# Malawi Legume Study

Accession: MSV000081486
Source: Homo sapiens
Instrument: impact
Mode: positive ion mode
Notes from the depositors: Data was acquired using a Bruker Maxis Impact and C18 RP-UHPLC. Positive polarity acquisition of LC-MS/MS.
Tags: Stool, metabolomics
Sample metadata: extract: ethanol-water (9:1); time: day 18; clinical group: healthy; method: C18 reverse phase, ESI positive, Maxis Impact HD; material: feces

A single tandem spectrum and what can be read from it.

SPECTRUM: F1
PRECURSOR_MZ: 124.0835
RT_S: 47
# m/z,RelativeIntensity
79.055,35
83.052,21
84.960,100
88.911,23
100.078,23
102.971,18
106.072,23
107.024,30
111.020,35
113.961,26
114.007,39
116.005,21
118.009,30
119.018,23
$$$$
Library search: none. Formula: undetermined. Losses from the precursor: H2O to 106.072.
